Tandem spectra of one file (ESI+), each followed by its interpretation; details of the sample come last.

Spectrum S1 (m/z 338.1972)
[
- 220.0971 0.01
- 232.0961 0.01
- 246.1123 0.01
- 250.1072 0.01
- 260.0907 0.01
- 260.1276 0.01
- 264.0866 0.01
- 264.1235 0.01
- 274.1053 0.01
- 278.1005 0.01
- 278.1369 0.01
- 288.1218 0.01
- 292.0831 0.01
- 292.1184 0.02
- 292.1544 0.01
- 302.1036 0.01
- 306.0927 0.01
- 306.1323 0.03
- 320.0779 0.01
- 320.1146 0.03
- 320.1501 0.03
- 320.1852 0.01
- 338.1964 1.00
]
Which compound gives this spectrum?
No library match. Formula: undetermined. Losses from the precursor: H2O to 320.1852, C2H6O to 292.1544. It comes off at 42 s.

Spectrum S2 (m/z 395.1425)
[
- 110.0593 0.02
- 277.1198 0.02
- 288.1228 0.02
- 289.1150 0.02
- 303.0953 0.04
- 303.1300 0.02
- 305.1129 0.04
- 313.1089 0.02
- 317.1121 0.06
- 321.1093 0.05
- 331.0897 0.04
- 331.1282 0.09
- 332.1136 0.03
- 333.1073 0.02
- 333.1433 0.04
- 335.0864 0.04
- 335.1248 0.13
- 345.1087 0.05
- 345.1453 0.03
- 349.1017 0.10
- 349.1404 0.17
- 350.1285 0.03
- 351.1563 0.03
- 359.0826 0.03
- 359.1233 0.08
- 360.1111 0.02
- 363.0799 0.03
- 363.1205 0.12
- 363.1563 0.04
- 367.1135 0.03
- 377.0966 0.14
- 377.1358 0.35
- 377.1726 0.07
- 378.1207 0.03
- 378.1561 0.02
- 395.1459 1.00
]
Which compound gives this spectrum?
Reads as metal adduct ion. It comes off at 108 s.

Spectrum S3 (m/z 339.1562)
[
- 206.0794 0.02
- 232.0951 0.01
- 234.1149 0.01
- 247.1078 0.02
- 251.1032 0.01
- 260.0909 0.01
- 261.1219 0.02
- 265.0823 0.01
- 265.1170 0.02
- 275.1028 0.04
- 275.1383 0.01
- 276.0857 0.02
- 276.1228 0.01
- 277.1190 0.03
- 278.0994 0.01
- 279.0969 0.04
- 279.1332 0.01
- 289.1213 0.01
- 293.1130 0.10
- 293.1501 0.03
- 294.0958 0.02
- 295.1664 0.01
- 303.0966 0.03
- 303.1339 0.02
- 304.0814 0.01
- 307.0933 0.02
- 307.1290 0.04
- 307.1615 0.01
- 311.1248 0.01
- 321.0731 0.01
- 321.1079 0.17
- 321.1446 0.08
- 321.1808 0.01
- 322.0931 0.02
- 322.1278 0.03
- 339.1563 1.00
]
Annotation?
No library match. Formula: undetermined. Losses from the precursor: H2O to 321.1446, CH4O to 307.1290, CH2O2 to 293.1501, C2H6O to 293.1130. It comes off at 76 s.

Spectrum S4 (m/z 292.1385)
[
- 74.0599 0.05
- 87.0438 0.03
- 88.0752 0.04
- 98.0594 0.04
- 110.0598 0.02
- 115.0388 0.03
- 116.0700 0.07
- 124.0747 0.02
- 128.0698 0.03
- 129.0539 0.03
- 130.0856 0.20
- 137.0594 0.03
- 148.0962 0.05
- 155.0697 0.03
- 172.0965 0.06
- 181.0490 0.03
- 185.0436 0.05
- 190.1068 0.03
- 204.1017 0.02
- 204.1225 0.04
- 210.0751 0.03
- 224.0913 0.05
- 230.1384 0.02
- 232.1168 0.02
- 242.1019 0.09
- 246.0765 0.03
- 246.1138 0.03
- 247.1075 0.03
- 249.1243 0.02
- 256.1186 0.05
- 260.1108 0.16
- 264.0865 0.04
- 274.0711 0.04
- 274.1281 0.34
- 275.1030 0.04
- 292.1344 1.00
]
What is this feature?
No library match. Formula: undetermined. Losses from the precursor: H2O to 274.1281, CH4O to 260.1108, C6H10O5 to 130.0856. Low-mass fragments fit 172.0965 C8H14NO3+, 155.0697 C8H11O3+, 148.0962 C6H14NO3+, 130.0856 C6H12NO2+, 129.0539 C6H9O3+, 128.0698 C6H10NO2+, 116.0700 C5H10NO2+, 115.0388 C5H7O3+, 110.0598 C6H8NO+, 98.0594 C5H8NO+, 88.0752 C4H10NO+, 87.0438 C4H7O2+, 74.0599 C3H8NO+. It comes off at 50 s.

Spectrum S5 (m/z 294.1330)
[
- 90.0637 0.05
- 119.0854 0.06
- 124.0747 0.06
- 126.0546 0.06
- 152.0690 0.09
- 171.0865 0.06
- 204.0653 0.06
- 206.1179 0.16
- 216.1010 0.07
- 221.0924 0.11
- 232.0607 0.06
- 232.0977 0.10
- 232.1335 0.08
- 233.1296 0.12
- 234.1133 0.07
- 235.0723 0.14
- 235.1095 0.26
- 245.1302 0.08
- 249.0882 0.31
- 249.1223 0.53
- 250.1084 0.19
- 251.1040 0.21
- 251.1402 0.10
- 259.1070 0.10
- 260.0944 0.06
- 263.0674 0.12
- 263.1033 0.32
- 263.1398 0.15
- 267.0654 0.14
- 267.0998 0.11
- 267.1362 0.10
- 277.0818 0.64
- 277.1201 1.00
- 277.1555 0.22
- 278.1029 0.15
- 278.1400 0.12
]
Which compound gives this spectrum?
Best ion formula, uncertain: C15H20NO5+. The call may need more than this one scan. Some main peaks are unassigned, so the spectrum may be mixed. It comes off at 67 s.

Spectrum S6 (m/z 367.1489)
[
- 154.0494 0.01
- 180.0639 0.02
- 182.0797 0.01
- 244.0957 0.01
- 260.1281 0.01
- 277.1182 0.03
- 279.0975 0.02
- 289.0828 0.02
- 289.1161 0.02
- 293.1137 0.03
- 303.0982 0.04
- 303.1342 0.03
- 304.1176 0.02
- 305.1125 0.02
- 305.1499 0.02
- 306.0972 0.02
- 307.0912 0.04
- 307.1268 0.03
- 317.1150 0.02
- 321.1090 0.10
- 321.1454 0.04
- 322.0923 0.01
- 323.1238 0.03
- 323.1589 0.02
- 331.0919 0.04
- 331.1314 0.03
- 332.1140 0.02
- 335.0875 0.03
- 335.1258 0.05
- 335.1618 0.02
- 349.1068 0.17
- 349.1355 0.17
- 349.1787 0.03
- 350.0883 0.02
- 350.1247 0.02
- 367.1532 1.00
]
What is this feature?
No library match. Formula: undetermined. Losses from the precursor: CO2 to 323.1589, C2H4O2 to 307.1268. Low-mass fragments fit 154.0494 C7H8NO3+. It comes off at 65 s.

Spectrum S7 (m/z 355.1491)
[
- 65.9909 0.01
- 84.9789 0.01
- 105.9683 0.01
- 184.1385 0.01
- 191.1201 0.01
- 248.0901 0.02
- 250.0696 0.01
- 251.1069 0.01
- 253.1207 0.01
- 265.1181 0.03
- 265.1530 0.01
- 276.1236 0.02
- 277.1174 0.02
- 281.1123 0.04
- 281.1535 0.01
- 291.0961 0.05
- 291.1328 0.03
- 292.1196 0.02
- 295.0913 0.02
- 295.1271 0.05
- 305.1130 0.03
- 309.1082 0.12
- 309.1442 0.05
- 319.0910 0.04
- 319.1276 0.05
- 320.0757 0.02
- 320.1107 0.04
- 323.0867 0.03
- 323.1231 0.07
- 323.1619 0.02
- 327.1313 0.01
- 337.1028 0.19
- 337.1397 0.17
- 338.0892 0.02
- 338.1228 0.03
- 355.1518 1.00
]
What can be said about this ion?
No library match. Formula: undetermined. Losses from the precursor: CH4O to 323.1231, 2 H2O to 319.1276, CH2O2 to 309.1442, C2H4O2 to 295.1271. It comes off at 77 s.

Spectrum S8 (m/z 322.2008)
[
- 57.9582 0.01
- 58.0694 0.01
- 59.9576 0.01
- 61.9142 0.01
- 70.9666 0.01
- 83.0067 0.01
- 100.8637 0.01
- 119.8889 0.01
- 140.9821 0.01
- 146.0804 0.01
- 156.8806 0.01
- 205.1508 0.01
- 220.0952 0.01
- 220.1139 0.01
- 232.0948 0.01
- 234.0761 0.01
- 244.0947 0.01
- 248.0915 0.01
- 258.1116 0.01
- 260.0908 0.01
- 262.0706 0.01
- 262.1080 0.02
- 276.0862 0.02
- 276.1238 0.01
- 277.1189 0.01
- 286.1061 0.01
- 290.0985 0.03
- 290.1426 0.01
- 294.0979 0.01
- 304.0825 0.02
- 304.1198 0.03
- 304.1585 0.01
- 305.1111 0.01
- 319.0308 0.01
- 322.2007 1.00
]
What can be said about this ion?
Best ion formula, uncertain: C18H28NO4+. A better scan would help confirm this. It comes off at 45 s.

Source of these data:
Source given for the study: environmental samples
Instrument: Q Exactive
Setting: Station M, Pacific, deep water (>500 m)
Material: deep seawater dissolved organic matter
Project: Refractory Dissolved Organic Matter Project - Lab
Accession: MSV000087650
